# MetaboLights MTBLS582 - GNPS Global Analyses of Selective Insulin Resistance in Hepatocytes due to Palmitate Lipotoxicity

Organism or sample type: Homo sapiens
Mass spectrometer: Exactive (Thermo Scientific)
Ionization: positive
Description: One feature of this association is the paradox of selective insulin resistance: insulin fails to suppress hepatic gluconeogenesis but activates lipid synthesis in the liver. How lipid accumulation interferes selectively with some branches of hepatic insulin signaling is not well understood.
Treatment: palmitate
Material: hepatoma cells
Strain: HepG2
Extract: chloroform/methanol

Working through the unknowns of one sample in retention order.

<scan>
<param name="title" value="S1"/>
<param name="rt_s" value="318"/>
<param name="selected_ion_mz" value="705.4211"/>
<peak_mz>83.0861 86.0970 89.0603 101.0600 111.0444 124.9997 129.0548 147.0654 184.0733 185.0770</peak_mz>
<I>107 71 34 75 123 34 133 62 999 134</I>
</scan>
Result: By mass alone: 129.0548 C6H9O3+, 111.0444 C6H7O2+, 83.0861 C6H11+.

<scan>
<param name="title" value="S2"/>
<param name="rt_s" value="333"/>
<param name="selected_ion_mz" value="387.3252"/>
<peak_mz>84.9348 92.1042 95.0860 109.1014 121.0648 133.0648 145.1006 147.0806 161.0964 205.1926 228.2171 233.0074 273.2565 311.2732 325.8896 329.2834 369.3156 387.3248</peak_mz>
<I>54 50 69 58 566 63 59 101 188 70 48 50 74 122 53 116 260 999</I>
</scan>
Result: Candidate ion formulas, none certain: C26H43O2+ (score 0.97, explains 52%). Precursor loses H2O to 369.3156. By mass alone: 147.0806 C10H11O+, 121.0648 C8H9O+, 95.0860 C7H11+.

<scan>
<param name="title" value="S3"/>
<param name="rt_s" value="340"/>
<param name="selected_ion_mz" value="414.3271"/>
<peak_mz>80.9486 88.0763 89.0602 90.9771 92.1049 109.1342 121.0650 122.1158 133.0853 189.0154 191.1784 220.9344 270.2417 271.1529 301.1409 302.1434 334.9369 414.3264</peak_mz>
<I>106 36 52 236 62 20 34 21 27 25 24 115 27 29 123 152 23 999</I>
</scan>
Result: By mass alone: 121.0650 C8H9O+, 89.0602 C4H9O2+, 88.0763 C4H10NO+.

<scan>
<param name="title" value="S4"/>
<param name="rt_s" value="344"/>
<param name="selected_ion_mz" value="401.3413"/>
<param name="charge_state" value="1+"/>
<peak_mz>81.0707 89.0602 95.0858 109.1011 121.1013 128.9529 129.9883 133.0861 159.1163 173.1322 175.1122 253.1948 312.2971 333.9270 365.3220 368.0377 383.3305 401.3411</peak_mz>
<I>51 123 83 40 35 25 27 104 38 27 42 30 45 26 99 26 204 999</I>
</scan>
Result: Ion C27H45O2+, likely [M+H]+ of C27H44O2; structure open.

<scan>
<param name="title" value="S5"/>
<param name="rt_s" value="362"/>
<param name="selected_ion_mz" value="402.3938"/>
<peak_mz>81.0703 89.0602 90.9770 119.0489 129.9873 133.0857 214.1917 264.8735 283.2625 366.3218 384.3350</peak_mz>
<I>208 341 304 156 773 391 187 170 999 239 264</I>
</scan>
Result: By mass alone: 89.0602 C4H9O2+, 81.0703 C6H9+.

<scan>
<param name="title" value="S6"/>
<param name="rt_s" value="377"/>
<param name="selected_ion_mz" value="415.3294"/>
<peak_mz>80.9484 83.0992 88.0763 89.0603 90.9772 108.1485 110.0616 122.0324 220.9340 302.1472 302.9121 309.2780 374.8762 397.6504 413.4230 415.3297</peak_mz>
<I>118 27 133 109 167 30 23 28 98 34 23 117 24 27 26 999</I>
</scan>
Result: By mass alone: 89.0603 C4H9O2+, 88.0763 C4H10NO+.

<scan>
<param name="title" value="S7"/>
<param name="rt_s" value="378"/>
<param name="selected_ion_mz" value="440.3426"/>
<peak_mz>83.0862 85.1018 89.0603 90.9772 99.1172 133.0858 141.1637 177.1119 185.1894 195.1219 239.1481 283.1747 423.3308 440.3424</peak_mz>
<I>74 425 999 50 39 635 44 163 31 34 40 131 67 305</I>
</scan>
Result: By mass alone: 89.0603 C4H9O2+, 85.1018 C6H13+, 83.0862 C6H11+.

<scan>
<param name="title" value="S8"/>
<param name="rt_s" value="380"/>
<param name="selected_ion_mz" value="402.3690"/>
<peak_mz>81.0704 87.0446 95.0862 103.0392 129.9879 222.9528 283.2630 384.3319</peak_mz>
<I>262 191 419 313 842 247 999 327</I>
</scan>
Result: By mass alone: 103.0392 C4H7O3+, 95.0862 C7H11+, 81.0704 C6H9+.

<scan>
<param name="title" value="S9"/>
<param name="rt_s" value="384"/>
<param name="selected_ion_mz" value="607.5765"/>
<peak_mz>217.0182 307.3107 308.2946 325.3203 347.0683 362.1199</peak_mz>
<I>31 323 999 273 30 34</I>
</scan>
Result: Ion C38H75N2O3+, likely [M+H]+ of C38H74N2O3; structure open.

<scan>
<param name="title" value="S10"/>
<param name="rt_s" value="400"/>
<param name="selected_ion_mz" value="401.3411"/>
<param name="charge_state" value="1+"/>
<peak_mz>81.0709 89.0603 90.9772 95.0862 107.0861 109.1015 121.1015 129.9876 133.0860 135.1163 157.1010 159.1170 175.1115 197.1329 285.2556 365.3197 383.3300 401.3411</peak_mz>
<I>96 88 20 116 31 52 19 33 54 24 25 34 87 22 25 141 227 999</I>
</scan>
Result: The ion is C27H45O2+. Class: Steroids and steroid derivatives. Estimated probability 1.00.

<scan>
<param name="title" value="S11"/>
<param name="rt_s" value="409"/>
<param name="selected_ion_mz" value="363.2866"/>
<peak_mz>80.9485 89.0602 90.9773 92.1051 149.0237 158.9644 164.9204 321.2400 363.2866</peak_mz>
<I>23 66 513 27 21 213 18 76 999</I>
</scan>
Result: Precursor loses C3H6 to 321.2400. By mass alone: 89.0602 C4H9O2+.

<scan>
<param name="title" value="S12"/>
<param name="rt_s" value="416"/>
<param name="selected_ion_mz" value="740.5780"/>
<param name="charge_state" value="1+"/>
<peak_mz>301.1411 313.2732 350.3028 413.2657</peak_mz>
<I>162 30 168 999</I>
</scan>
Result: Candidate ion formulas, none certain: C41H78N3O8+ (score 0.09, explains 87%).

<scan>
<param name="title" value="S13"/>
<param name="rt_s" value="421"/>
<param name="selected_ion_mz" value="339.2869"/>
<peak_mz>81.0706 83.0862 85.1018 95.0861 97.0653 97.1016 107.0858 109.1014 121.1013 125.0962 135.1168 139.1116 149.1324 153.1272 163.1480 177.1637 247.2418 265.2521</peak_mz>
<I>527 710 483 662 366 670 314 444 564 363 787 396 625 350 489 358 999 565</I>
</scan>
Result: By mass alone: 135.1168 C10H15+, 97.1016 C7H13+, 83.0862 C6H11+.

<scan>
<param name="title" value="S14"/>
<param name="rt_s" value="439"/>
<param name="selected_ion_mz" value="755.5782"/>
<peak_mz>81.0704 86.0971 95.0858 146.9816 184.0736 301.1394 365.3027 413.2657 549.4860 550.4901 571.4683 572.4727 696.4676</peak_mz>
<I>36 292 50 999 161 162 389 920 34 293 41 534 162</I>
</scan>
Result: By mass alone: 95.0858 C7H11+, 86.0971 C5H12N+.

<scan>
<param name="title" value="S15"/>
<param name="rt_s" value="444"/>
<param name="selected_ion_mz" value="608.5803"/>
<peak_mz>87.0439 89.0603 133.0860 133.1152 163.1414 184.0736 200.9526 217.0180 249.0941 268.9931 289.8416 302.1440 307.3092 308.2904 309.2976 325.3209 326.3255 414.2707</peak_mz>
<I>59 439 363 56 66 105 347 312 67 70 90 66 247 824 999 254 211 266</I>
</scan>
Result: Best ion formula, uncertain: C38H75N2O3+. The selected precursor is its M+1 isotope peak.

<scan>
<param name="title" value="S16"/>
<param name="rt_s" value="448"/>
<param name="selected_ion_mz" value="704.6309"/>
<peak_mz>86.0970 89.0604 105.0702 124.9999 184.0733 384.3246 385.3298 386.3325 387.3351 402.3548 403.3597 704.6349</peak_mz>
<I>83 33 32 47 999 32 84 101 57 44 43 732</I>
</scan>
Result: Candidate ion formulas, none certain: C41H87NO5P+ (score 0.24, explains 70%). By mass alone: 86.0970 C5H12N+.

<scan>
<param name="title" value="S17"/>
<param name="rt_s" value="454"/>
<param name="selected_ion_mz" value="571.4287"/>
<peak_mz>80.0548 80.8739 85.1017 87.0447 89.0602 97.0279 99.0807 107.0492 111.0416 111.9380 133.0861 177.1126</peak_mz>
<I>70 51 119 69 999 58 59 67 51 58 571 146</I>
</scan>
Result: Candidate ion formulas, none certain: C29H60N2NaO7+ (score 0.16, explains 78%). By mass alone: 133.0861 C6H13O3+, 89.0602 C4H9O2+, 85.1017 C6H13+.

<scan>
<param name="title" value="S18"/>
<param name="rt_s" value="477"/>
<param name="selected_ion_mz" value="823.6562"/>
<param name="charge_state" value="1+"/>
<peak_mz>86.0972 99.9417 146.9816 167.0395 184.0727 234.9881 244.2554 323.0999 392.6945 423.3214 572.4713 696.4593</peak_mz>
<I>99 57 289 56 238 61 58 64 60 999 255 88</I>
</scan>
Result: The ion is C54H88NaO4+. This ion alone may not settle the call.

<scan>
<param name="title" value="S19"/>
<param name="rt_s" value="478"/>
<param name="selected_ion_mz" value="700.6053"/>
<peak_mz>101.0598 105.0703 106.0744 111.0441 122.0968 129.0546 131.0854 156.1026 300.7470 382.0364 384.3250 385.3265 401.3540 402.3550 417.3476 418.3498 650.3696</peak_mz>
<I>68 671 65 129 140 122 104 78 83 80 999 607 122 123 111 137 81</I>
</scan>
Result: By mass alone: 122.0968 C8H12N+, 111.0441 C6H7O2+, 105.0703 C8H9+.

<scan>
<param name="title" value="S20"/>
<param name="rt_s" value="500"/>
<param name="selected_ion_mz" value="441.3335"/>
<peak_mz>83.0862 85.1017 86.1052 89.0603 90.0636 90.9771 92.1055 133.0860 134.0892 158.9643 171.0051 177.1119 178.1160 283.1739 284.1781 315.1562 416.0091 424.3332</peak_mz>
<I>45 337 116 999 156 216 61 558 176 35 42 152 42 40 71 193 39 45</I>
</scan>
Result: By mass alone: 133.0860 C6H13O3+, 89.0603 C4H9O2+, 85.1017 C6H13+.

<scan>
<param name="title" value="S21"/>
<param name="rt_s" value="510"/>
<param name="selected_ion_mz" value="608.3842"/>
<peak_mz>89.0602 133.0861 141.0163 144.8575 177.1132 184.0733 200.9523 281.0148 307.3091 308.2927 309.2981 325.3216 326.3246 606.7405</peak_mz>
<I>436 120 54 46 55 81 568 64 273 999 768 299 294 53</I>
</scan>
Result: By mass alone: 133.0861 C6H13O3+, 89.0602 C4H9O2+.

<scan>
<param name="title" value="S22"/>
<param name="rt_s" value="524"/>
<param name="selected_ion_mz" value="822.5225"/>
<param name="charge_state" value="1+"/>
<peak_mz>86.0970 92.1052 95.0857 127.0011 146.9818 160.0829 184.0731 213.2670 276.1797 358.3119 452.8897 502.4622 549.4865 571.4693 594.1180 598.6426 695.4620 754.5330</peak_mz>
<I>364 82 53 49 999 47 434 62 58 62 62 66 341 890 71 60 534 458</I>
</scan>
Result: By mass alone: 95.0857 C7H11+, 86.0970 C5H12N+.

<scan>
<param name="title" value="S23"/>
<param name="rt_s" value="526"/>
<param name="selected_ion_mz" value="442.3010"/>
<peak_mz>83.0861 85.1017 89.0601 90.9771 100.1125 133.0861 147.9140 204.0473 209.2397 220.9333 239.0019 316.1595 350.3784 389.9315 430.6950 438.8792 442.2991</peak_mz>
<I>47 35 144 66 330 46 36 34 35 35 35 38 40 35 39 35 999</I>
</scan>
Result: Candidate ion formulas, none certain: C20H44NO9+ (score 0.48, explains 42%). By mass alone: 100.1125 C6H14N+, 89.0601 C4H9O2+, 83.0861 C6H11+.

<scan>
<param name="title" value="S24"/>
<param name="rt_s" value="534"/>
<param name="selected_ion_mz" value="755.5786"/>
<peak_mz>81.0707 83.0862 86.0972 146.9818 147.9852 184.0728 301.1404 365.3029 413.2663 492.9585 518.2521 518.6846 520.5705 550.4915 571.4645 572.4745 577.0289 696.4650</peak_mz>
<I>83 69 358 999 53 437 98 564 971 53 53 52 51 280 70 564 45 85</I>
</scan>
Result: By mass alone: 86.0972 C5H12N+, 83.0862 C6H11+.

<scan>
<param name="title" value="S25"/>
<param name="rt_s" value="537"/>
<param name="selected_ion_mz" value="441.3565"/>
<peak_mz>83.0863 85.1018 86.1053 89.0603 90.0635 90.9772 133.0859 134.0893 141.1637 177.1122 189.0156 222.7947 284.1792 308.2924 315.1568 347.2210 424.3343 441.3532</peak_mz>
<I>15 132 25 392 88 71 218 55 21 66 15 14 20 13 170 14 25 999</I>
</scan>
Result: By mass alone: 133.0859 C6H13O3+, 89.0603 C4H9O2+, 85.1018 C6H13+.
